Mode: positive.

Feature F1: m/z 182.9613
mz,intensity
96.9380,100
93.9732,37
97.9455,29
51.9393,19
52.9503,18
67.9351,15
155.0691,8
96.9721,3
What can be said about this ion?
Reads as inorganic or metal-containing ion. Confidence 0.80.

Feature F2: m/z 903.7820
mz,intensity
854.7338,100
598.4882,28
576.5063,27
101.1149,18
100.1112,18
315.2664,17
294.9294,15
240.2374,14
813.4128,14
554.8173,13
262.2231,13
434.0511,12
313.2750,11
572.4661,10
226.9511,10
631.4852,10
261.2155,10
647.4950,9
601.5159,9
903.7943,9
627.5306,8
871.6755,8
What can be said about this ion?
Small ions: 100.1112 C6H14N+.

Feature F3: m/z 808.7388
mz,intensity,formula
46.0654,100,C2H8N+
808.7427,9,C50H98NO6+ precursor
625.5050,8,
749.5012,8,
189.1615,8,
184.0712,6,
400.8199,6,
603.5270,6,
626.5311,5,C37H72NO6+ loss of C13H26
565.5150,5,C36H69O4+
509.4461,5,
333.2355,4,
511.2945,4,
536.8049,3,
206.0183,3,
671.7643,3,
590.9774,3,
285.1435,3,
609.0172,3,
440.2784,2,
Best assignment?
Ion formula probably C50H98NO6+. Confidence 0.57.

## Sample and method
Sample origin: Homo sapiens
Instrument: 6545 Q-TOF LC/MS
Dataset: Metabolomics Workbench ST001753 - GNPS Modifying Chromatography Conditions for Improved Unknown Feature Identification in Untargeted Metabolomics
Tags: GNPS
Repository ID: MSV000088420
